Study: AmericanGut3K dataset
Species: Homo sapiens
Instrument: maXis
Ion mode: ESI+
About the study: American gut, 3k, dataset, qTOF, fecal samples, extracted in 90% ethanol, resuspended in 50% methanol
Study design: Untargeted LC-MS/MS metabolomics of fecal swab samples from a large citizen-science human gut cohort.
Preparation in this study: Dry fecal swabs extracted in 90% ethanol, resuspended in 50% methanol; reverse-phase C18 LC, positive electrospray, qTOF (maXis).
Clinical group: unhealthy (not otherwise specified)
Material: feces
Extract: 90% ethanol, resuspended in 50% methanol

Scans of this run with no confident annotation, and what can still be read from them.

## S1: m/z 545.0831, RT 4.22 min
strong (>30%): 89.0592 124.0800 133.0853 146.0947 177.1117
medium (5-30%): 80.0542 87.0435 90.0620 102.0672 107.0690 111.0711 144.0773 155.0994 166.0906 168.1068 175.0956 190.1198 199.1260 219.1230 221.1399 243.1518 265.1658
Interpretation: By mass alone: 89.0592 C4H9O2+, 87.0435 C4H7O2+. Possible markers: 89.0592 (polyethylene glycol unit). Formula: undetermined. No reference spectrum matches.

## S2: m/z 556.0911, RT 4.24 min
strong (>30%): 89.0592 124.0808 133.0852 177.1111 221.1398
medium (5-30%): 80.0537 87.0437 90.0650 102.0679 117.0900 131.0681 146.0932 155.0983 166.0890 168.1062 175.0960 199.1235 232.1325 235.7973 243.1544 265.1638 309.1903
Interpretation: By mass alone: 89.0592 C4H9O2+, 87.0437 C4H7O2+. Possible markers: 89.0592 (polyethylene glycol unit). Formula: undetermined. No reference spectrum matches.

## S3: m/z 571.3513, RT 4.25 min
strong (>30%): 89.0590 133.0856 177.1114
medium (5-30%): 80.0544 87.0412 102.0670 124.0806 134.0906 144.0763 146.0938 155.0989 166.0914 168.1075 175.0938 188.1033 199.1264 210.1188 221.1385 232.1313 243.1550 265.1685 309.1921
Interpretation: By mass alone: 89.0590 C4H9O2+. Possible markers: 89.0590 (polyethylene glycol unit). Formula: undetermined. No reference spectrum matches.

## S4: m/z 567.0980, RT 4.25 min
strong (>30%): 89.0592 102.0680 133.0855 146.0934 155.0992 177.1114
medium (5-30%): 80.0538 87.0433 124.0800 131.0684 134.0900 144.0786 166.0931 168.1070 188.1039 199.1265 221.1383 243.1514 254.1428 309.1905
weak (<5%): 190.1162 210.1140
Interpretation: By mass alone: 89.0592 C4H9O2+, 87.0433 C4H7O2+. Possible markers: 89.0592 (polyethylene glycol unit). Formula: undetermined. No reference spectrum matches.

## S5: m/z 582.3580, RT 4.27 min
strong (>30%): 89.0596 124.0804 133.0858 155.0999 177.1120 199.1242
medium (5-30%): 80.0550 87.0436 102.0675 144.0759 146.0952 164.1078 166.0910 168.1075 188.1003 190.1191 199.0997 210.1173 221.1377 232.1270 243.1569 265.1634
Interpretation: By mass alone: 146.0952 C10H12N+, 144.0759 C5H10N3O2+, 89.0596 C4H9O2+, 87.0436 C4H7O2+. Possible markers: 89.0596 (polyethylene glycol unit). Formula: undetermined. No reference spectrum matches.

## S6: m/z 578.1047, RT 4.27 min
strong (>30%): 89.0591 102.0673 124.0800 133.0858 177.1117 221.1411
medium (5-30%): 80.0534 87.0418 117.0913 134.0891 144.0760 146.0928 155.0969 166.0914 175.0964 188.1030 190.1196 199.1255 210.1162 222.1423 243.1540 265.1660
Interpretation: By mass alone: 144.0760 C5H10N3O2+, 117.0913 C6H13O2+, 89.0591 C4H9O2+. Possible markers: 89.0591 (polyethylene glycol unit). Formula: undetermined. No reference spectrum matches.

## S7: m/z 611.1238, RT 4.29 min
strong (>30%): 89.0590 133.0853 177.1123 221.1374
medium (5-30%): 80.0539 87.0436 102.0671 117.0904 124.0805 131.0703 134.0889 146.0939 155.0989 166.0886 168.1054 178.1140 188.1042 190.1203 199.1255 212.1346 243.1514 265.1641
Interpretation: By mass alone: 131.0703 C6H11O3+, 89.0590 C4H9O2+, 87.0436 C4H7O2+. Possible markers: 89.0590 (polyethylene glycol unit). Formula: undetermined. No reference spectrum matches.

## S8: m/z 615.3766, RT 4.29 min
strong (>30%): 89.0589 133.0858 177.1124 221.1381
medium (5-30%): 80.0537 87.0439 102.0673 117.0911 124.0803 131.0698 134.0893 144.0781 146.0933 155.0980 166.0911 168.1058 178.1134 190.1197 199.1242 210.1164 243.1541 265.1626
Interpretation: Ion formula probably C32H55O11+. This scan alone may not settle the call.
Annotated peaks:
m/z 265.1626 C12H25O6+
m/z 131.0698 C6H11O3+
m/z 117.0911 C6H13O2+
m/z 89.0589 C4H9O2+
m/z 87.0439 C4H7O2+

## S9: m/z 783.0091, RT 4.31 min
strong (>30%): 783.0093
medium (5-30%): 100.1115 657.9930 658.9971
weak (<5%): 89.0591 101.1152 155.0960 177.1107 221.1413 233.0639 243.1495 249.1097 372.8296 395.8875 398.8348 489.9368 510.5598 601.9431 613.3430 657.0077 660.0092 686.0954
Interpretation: By mass alone: 100.1115 C6H14N+, 89.0591 C4H9O2+. Formula: undetermined. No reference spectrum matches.

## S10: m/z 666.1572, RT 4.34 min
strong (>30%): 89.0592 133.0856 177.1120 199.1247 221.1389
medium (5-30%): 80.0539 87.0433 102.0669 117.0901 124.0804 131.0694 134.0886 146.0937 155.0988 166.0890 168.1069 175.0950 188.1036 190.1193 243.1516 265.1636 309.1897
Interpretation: By mass alone: 89.0592 C4H9O2+, 87.0433 C4H7O2+. Possible markers: 89.0592 (polyethylene glycol unit). Formula: undetermined. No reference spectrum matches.

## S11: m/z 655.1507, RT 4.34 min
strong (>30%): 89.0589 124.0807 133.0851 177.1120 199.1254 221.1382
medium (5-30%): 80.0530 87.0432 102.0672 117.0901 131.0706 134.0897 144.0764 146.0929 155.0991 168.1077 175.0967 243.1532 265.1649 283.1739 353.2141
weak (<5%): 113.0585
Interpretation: By mass alone: 89.0589 C4H9O2+, 87.0432 C4H7O2+. Possible markers: 89.0589 (polyethylene glycol unit). Formula: undetermined. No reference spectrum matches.

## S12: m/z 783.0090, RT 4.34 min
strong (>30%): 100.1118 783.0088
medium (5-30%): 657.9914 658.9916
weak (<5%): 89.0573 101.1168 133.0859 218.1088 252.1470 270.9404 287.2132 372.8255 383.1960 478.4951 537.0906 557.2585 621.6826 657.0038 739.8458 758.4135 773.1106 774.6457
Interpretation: By mass alone: 100.1118 C6H14N+. Formula: undetermined. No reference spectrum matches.

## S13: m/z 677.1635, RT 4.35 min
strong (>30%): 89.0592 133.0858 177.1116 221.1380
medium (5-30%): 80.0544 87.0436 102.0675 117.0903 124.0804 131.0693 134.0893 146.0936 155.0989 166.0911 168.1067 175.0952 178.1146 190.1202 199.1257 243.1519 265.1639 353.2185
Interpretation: By mass alone: 89.0592 C4H9O2+, 87.0436 C4H7O2+. Possible markers: 89.0592 (polyethylene glycol unit). Formula: undetermined. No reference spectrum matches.

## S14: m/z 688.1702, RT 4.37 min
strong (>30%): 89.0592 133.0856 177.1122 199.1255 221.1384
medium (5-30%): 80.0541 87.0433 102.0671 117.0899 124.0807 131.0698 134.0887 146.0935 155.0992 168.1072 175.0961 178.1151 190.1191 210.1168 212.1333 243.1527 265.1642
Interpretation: By mass alone: 131.0698 C6H11O3+, 89.0592 C4H9O2+, 87.0433 C4H7O2+. Possible markers: 89.0592 (polyethylene glycol unit). Formula: undetermined. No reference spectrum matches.

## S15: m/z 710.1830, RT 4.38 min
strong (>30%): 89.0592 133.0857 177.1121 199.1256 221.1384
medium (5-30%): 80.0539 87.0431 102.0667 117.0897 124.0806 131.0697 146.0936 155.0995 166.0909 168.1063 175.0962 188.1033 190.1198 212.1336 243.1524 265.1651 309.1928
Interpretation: By mass alone: 131.0697 C6H11O3+, 89.0592 C4H9O2+, 87.0431 C4H7O2+. Possible markers: 89.0592 (polyethylene glycol unit). Formula: undetermined. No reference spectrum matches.

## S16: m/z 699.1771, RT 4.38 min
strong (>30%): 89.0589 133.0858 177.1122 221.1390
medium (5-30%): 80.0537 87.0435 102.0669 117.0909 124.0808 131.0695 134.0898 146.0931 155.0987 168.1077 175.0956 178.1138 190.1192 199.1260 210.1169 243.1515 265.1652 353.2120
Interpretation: By mass alone: 117.0909 C6H13O2+, 89.0589 C4H9O2+, 87.0435 C4H7O2+. Possible markers: 89.0589 (polyethylene glycol unit). Formula: undetermined. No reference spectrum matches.

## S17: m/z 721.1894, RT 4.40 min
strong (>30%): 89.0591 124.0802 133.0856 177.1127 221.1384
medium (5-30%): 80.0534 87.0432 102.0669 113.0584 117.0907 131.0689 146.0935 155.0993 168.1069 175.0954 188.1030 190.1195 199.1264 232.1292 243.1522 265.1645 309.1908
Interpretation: By mass alone: 117.0907 C6H13O2+, 89.0591 C4H9O2+, 87.0432 C4H7O2+. Possible markers: 89.0591 (polyethylene glycol unit). Formula: undetermined. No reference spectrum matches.

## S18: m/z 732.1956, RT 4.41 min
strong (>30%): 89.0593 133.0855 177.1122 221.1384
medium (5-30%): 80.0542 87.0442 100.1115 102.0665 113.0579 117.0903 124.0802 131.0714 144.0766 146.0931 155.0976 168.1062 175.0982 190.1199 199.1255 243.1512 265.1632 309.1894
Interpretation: By mass alone: 100.1115 C6H14N+, 89.0593 C4H9O2+, 87.0442 C4H7O2+. Possible markers: 89.0593 (polyethylene glycol unit). Formula: undetermined. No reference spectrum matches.

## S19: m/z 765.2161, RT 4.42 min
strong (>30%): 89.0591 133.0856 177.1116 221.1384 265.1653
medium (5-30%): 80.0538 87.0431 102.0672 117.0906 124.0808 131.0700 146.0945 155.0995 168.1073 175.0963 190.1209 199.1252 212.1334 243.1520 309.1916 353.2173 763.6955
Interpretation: By mass alone: 131.0700 C6H11O3+, 117.0906 C6H13O2+, 89.0591 C4H9O2+, 87.0431 C4H7O2+. Possible markers: 89.0591 (polyethylene glycol unit). Formula: undetermined. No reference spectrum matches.

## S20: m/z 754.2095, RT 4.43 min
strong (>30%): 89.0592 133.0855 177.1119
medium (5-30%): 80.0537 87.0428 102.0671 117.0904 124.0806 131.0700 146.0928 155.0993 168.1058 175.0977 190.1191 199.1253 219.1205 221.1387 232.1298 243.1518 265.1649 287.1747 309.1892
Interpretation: By mass alone: 131.0700 C6H11O3+, 89.0592 C4H9O2+. Possible markers: 89.0592 (polyethylene glycol unit). Formula: undetermined. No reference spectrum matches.

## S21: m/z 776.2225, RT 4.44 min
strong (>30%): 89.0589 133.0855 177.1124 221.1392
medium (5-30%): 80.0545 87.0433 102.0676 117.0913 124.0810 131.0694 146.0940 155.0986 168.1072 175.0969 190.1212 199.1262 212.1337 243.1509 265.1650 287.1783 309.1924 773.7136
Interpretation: By mass alone: 117.0913 C6H13O2+, 89.0589 C4H9O2+, 87.0433 C4H7O2+. Possible markers: 89.0589 (polyethylene glycol unit). Formula: undetermined. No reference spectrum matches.

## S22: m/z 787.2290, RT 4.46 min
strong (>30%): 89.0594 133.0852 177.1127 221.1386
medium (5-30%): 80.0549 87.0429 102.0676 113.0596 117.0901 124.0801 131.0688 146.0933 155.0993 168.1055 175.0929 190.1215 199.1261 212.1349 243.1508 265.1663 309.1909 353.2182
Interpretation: By mass alone: 113.0596 C6H9O2+, 89.0594 C4H9O2+, 87.0429 C4H7O2+. Possible markers: 89.0594 (polyethylene glycol unit). Formula: undetermined. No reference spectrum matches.
